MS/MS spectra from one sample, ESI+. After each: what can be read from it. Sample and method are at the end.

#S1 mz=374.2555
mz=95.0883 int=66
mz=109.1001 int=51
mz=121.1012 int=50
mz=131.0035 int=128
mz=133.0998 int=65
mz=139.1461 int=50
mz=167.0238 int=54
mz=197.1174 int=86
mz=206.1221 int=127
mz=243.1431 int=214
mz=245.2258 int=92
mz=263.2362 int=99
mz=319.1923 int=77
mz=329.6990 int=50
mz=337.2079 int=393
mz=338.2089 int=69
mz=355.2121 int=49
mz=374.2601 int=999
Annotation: Small ions: 139.1461 C10H19+, 121.1012 C9H13+. Elutes at 544 s.

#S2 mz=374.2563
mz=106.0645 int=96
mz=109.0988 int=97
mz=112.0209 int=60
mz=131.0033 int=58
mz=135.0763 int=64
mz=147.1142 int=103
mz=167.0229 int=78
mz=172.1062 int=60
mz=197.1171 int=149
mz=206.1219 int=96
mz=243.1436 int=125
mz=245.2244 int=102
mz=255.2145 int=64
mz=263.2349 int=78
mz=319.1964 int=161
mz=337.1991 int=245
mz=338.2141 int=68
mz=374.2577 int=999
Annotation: No annotation. Elutes at 546 s.

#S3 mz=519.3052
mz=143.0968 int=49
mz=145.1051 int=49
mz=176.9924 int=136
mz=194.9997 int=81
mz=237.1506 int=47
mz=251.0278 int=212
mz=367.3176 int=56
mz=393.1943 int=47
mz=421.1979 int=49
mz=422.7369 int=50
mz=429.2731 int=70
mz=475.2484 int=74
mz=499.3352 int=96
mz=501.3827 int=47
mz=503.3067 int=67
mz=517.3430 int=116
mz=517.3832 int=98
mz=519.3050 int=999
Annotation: Composition C24H49NaO8P+; not identified further. This ion alone may not settle the call. Elutes at 553 s.

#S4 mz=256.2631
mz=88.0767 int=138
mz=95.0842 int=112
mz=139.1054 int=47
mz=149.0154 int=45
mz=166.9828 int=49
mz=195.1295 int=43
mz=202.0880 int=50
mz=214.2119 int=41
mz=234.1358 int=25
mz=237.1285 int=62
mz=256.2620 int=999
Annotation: Likely formula C16H33NO ([M+H]+, ion C16H34NO+). Elutes at 554 s.

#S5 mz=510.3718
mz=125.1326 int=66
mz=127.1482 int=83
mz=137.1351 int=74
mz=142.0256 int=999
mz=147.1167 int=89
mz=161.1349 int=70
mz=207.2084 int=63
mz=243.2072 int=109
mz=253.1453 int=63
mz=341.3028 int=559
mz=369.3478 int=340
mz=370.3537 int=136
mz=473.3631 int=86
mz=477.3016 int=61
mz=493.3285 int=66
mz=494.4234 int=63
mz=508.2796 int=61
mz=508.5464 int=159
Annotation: Tentatively CC(C)CCCC(C)C1CCC2C3CC=C4CC(OP(=O)(O)OCCN)CCC4(C)C3CCC12C or a related isomer (C29H52NO4P, [M+H]+). A better scan would help confirm this. Confidence 0.68. Elutes at 548 s.
Annotated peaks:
  369.3478: C27H45+
  207.2084: C15H27+
  147.1167: C11H15+
  142.0256: C2H9NO4P+
  127.1482: C9H19+
  125.1326: C9H17+
Chance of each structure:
  0.17 CC(C)CCCC(C)C1CCC2C3CC=C4CC(OP(=O)(O)OCCN)CCC4(C)C3CCC12C as [M+H]+
  0.03 CC(C)CCCC(C)C1CCC2C3CC=C4CC(OP5(=O)OCCO5)CCC4(C)C3CCC12C as [M+NH4]+
  0.80 other

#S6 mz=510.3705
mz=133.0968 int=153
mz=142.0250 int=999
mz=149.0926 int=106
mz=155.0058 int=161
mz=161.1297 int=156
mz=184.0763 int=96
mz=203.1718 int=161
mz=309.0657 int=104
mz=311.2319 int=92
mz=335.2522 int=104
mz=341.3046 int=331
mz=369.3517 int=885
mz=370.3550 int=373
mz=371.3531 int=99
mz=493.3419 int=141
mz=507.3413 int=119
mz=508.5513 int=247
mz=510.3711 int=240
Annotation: Composition C29H53NO4P+; not identified further. Class: Steroids and steroid derivatives. A better scan would help confirm this. Confidence 0.97. Elutes at 553 s.
Annotated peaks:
  510.3711: precursor
  493.3419: C29H50O4P+
  369.3517: C27H45+
  311.2319: C15H36O4P+
  184.0763: C12H10NO+
  142.0250: C2H9NO4P+

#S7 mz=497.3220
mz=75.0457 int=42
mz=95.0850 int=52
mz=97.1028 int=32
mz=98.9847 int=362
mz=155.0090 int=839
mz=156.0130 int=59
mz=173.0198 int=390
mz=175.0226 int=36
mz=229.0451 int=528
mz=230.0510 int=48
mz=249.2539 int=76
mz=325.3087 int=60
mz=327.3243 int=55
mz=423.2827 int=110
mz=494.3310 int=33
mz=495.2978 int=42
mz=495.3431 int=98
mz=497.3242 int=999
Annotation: Likely the lipid LPG O-18:1 (C24H49O8P, [M+H]+). Confidence 0.88. Elutes at 554 s.
Annotated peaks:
  497.3242: precursor
  423.2827: C21H44O6P+
  327.3243: C21H43O2+
  325.3087: C21H41O2+
  229.0451: C6H14O7P+
  173.0198: C3H10O6P+
  155.0090: C3H8O5P+
  98.9847: H4O4P+
  95.0850: C7H11+

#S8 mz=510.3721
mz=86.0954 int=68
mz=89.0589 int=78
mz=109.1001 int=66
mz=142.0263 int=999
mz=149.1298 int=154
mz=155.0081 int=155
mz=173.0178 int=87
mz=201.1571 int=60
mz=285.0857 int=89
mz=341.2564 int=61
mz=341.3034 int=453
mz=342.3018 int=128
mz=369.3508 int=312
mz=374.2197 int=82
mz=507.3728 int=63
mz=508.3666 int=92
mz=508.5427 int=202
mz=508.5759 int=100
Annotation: Tentatively CC(C)CCCC(C)C1CCC2C3CC=C4CC(OP(=O)(O)OCCN)CCC4(C)C3CCC12C or a related isomer (C29H52NO4P, [M+H]+). A better scan would help confirm this. Confidence 0.69. Elutes at 550 s.
Annotated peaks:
  369.3508: C27H45+
  142.0263: C2H9NO4P+
  109.1001: C8H13+
  86.0954: C5H12N+
Chance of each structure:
  0.17 CC(C)CCCC(C)C1CCC2C3CC=C4CC(OP(=O)(O)OCCN)CCC4(C)C3CCC12C as [M+H]+
  0.03 CC(C)CCCC(C)C1CCC2C3CC=C4CC(OP5(=O)OCCO5)CCC4(C)C3CCC12C as [M+NH4]+
  0.80 other

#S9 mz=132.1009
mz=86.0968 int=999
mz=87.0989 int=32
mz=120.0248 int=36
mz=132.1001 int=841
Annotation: Tentatively Leucine, CC(C)CC(N)C(=O)O or a related isomer (C6H13NO2, [M+H]+). Class: Carboxylic acids and derivatives. Confidence 0.60. Elutes at 554 s.
Annotated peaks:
  132.1001: precursor
  86.0968: C5H12N+
Chance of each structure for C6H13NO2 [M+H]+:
  0.60 Leucine, CC(C)CC(N)C(=O)O
  0.09 Isoleucine, CCC(C)C(N)C(=O)O
  0.31 other

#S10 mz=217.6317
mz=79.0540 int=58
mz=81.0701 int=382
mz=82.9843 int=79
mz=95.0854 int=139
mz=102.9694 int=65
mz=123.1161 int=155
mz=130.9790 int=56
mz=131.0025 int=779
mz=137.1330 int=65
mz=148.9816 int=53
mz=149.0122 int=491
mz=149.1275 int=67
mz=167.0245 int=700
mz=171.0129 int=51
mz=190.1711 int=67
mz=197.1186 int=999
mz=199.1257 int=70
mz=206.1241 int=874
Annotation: Unknown. Elutes at 543 s.

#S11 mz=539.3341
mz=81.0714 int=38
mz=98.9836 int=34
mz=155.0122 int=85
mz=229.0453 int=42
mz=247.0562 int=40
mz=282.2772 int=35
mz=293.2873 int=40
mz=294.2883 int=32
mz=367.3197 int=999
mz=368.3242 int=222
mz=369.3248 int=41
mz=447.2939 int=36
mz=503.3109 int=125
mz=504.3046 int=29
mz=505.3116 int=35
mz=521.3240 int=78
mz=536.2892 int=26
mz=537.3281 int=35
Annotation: A weak lead: LPG 20:1, C26H51O9P, [M+H]+. Confidence 0.63. Elutes at 546 s.
Annotated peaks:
  521.3240: C26H50O8P+
  503.3109: C26H48O7P+
  367.3197: C23H43O3+
  247.0562: C6H16O8P+
  229.0453: C6H14O7P+

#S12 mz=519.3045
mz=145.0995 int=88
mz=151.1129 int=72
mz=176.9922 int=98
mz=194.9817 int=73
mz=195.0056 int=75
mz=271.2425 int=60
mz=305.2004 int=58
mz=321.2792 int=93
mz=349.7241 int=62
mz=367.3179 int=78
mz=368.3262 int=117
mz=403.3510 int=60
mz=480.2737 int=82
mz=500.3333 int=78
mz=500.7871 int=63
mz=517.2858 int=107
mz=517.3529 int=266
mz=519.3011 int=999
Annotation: Composition C24H49NaO8P+; not identified further. This ion alone may not settle the call. Confidence 0.91. Elutes at 556 s.
Annotated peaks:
  519.3011: precursor
  321.2792: C21H37O2+
  271.2425: C20H31+
  176.9922: C3H7NaO5P+
  151.1129: C10H15O+

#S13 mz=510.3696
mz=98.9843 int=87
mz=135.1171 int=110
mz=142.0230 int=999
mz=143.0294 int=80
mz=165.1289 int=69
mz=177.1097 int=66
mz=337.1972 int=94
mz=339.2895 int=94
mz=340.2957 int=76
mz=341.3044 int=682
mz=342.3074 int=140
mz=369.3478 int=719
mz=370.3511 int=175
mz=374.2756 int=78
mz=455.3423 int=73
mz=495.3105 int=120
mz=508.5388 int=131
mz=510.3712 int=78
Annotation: Composition C29H53NO4P+; not identified further. A better scan would help confirm this. Elutes at 547 s.

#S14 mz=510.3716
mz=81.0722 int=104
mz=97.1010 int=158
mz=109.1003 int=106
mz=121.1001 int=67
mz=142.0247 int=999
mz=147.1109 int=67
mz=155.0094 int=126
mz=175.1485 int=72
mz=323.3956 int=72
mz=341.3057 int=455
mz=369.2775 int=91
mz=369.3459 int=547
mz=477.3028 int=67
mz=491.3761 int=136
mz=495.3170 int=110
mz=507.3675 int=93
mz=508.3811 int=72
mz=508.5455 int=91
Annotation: Composition C29H53NO4P+; not identified further. A better scan would help confirm this. Elutes at 551 s.

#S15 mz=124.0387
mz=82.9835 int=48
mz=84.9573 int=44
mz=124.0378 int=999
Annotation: Composition C6H6NO2+; not identified further. A better scan would help confirm this. Elutes at 549 s.

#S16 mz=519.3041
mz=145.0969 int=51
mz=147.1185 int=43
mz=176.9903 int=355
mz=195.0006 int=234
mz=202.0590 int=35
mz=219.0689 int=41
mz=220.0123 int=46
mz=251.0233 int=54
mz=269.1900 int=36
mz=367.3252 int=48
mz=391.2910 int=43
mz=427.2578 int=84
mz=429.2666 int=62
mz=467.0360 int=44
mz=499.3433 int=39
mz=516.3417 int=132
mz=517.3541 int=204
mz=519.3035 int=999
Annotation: Likely the lipid LPG O-18:1 (C24H49O8P, [M+Na]+). This ion alone may not settle the call. Confidence 0.85. Elutes at 552 s.
Annotated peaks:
  519.3035: precursor
  269.1900: C19H25O+
  176.9903: C3H7NaO5P+

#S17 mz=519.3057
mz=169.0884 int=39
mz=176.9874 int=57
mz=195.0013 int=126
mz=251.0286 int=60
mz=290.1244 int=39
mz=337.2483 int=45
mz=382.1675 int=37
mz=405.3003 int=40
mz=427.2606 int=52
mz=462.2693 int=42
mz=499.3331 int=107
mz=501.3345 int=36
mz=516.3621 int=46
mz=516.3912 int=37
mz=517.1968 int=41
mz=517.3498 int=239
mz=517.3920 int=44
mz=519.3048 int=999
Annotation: Composition C24H49NaO8P+; not identified further. This ion alone may not settle the call. Elutes at 551 s.

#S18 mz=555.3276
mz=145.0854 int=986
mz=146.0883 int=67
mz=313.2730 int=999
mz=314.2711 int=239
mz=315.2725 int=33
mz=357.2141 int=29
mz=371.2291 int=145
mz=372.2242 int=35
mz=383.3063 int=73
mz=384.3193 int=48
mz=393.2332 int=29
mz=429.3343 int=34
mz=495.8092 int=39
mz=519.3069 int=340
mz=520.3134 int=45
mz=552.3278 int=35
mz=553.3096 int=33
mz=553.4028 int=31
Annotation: Likely formula C26H51O10P ([M+H]+, ion C26H52O10P+). Class: Glycerophospholipids. Confidence 0.75. Elutes at 540 s.
Annotated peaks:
  519.3069: C26H48O8P+
  313.2730: C19H37O3+
  145.0854: C7H13O3+

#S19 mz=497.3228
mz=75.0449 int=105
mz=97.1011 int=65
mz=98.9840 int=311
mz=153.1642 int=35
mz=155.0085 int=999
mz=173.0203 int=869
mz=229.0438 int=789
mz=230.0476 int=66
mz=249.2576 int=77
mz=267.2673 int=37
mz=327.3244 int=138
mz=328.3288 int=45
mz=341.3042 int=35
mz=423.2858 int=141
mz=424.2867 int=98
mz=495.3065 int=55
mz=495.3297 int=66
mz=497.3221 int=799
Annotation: Likely the lipid LPG O-18:1 (C24H49O8P, [M+H]+). Confidence 0.88. Elutes at 551 s.
Annotated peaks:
  497.3221: precursor
  423.2858: C21H44O6P+
  327.3244: C21H43O2+
  249.2576: C18H33+
  173.0203: C3H10O6P+
  155.0085: C3H8O5P+
  98.9840: H4O4P+
  97.1011: C7H13+
  75.0449: C3H7O2+

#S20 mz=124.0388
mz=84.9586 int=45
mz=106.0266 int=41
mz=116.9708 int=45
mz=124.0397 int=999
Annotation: Composition C6H6NO2+; not identified further. A better scan would help confirm this. Elutes at 546 s.

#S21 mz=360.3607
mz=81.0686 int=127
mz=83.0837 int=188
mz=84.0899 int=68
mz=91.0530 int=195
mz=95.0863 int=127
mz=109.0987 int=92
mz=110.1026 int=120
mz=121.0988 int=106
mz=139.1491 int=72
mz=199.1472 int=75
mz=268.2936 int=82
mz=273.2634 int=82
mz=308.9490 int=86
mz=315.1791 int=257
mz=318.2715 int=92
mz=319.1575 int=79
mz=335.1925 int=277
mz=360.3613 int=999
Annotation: Composition C25H46N+; not identified further. A better scan would help confirm this. Elutes at 552 s.

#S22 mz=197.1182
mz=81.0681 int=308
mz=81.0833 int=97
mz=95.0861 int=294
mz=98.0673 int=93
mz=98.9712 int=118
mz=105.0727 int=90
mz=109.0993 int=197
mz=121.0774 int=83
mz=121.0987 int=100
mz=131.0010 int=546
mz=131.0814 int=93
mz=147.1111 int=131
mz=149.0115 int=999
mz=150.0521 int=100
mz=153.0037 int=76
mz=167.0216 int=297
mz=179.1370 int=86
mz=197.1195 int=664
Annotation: Small ions: 95.0861 C7H11+. Elutes at 544 s.

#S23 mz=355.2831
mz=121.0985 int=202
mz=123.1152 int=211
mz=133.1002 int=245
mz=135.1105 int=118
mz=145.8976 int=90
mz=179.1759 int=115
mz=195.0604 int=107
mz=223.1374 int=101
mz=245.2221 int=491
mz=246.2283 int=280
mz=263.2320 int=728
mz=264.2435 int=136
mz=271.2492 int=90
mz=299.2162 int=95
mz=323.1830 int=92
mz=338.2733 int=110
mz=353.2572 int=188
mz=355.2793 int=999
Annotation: Tentative composition C21H39O4+. Some main peaks are unassigned, so the spectrum may be mixed. Elutes at 546 s.

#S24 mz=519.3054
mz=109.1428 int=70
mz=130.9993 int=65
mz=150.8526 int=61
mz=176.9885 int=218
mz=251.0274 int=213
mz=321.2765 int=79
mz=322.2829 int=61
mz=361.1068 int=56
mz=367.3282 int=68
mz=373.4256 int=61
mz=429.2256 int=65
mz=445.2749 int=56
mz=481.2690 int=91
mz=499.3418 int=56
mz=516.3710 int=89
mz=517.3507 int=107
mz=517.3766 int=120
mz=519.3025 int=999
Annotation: Composition C24H49NaO8P+; not identified further. This ion alone may not settle the call. Elutes at 555 s.

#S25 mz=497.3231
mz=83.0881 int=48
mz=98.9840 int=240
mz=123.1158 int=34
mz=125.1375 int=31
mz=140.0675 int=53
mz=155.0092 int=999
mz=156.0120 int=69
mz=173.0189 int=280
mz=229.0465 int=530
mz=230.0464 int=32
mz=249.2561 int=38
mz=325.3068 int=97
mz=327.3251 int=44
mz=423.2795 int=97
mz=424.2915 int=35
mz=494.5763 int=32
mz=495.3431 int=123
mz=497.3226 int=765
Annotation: Likely the lipid LPG O-18:1 (C24H49O8P, [M+H]+). Confidence 0.88. Elutes at 553 s.
Annotated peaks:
  497.3226: precursor
  327.3251: C21H43O2+
  325.3068: C21H41O2+
  173.0189: C3H10O6P+
  155.0092: C3H8O5P+
  98.9840: H4O4P+

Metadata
Source: Mus musculus
Instrument: maXis
Material: feces
Method: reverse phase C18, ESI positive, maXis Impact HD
Extract: ethanol-water (9:1)
Treatment: high-fat diet
Health: FVB, NASH driven HCC, no IgA
Time: 5 months
Genotype: Iga knockout
Antibiotics: none
Strain: FVB
Data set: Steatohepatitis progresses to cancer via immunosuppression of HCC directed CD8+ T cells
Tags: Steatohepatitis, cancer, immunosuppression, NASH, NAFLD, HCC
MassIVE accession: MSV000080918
